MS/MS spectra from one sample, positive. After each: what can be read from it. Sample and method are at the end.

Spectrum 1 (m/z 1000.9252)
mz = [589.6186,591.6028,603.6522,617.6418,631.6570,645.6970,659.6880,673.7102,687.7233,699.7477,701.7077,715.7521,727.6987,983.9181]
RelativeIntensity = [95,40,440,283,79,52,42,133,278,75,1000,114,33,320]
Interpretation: Tentative composition C64H122NO6+. Likely class: Glycerolipids. (p = 0.80). RT 73.4 min.

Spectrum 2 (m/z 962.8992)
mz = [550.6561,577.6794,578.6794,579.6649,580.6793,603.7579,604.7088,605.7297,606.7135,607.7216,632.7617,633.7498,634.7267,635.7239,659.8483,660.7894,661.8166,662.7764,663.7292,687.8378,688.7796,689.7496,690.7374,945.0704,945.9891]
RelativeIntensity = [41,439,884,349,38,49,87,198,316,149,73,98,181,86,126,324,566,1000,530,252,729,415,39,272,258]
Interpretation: Tentative composition C61H118NO6+. The selected precursor is its M+2 isotope peak. RT 73.1 min.

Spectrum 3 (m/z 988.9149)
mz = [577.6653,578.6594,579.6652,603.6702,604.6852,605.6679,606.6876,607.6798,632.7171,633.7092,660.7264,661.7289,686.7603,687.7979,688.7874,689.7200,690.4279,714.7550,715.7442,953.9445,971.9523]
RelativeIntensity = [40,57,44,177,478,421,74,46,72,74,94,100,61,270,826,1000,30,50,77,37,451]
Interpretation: Tentative composition C63H120NO6+. The selected precursor is its M+2 isotope peak. RT 73.1 min.

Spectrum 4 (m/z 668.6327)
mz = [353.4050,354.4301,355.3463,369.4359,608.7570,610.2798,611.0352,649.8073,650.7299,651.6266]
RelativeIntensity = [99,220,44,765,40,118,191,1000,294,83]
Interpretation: Tentative composition C45H82NO2+. RT 73.2 min.

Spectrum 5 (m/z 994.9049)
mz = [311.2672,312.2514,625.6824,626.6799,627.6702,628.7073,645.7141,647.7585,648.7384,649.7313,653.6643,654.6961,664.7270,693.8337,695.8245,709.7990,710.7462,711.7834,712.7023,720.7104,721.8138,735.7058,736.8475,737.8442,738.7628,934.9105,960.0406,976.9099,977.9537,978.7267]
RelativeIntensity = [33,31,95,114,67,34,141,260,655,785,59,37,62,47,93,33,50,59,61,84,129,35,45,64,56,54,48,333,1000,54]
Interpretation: Tentative composition C65H118NO5+. The selected precursor is its M+2 isotope peak. RT 73.3 min.

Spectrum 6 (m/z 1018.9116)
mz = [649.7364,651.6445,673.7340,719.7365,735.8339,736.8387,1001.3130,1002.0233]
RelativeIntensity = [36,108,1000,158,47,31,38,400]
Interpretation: Tentative composition C67H120NO5+. A better scan would help confirm this. RT 73.3 min.

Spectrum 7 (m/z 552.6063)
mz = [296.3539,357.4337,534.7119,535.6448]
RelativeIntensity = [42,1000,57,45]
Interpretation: Tentative composition C37H78NO+. RT 73.2 min.

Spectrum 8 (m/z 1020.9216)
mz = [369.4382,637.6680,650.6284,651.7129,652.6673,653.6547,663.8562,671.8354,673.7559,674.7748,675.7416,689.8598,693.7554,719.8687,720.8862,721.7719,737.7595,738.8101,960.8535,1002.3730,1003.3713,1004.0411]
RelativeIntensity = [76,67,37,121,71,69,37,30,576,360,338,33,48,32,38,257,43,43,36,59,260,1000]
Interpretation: Tentative composition C67H120NO5+. The selected precursor is its M+2 isotope peak. RT 73.3 min.

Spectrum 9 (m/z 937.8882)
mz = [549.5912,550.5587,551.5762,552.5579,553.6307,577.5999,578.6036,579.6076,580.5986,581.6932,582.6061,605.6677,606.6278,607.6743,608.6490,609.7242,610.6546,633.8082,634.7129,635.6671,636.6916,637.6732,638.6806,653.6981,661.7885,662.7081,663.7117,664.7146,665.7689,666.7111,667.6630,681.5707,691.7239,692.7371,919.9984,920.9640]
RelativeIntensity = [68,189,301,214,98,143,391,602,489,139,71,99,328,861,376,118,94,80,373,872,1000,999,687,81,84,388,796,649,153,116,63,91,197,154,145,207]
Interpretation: Tentative composition C58H117N2O6+. Another ion of the same compound would help confirm this. (p = 0.84). RT 73.2 min.
Peaks: 550.5587 C36H72NO2+ | 551.5762 C37H75O2+ | 579.6076 C39H79O2+ | 607.6743 C42H87O+ | 638.6806 C42H88NO2+ | 663.7117 C44H91N2O+ | 666.7111 C44H92NO2+ | 667.6630 C43H87O4+

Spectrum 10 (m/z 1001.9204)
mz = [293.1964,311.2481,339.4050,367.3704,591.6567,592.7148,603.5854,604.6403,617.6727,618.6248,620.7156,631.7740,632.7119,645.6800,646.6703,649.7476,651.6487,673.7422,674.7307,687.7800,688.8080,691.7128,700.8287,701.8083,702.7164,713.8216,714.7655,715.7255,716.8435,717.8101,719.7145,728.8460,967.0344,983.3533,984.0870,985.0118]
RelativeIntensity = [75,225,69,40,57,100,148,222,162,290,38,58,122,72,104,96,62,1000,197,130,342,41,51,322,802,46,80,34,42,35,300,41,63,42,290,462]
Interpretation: Tentative composition C63H121N2O6+. Another ion of the same compound would help confirm this. RT 73.2 min.

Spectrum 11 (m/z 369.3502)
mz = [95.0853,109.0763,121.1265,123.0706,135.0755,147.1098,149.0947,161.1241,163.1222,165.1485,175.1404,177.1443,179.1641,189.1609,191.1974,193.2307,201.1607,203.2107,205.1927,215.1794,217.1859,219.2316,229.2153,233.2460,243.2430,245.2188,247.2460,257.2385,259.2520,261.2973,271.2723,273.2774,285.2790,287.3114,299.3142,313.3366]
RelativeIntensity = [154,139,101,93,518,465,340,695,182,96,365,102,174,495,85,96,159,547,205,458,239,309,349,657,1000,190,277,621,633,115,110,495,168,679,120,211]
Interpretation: Tentative composition C27H45+. A better scan would help confirm this. Some main peaks are unassigned, so the spectrum may be mixed. RT 73.1 min.

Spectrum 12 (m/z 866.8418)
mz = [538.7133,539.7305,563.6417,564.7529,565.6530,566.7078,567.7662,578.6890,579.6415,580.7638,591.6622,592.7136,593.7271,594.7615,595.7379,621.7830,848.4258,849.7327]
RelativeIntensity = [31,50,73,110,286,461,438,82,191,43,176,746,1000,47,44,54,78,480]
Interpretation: Tentative composition C55H110NO5+. The selected precursor is its M+2 isotope peak. RT 73.1 min.

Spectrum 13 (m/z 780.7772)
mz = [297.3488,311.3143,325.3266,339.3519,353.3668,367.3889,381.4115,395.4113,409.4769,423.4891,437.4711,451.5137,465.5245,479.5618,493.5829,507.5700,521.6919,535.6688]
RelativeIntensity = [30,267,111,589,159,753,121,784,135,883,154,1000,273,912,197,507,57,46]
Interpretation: Tentatively the lipid Cer 50:0;O3 (C50H101NO4, [M+H]+). RT 73.2 min.

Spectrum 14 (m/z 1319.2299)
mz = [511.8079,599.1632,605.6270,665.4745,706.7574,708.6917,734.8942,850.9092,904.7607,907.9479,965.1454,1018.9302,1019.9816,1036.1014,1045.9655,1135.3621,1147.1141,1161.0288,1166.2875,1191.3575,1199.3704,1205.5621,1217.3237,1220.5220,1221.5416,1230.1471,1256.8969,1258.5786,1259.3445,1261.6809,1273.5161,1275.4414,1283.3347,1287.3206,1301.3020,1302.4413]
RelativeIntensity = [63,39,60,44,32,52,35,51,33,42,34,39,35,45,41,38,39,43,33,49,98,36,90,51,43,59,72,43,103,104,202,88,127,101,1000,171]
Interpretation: The ion is C90H160NO4+. Another ion of the same compound would help confirm this. RT 73.3 min.

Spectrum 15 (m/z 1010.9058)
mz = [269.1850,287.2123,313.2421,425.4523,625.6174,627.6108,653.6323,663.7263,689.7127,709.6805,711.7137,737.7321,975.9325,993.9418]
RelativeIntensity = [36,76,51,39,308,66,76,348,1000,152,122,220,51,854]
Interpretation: Tentative composition C65H120NO6+. A better scan would help confirm this. RT 73.1 min.

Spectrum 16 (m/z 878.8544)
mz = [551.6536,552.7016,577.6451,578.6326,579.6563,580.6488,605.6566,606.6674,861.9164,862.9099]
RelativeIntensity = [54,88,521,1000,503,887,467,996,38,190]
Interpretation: Tentative composition C56H112NO5+. A better scan would help confirm this. RT 73.3 min.

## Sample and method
Source: Homo sapiens
Acquired on: LTQ Orbitrap Velos
Preparation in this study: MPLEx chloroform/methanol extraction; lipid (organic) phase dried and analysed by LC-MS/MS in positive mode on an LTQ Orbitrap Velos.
Run details: treatment: icMERS-CoV infection; material: Calu-3 2B4 cells; method: lipidomics, positive mode; time: 7 hours
Data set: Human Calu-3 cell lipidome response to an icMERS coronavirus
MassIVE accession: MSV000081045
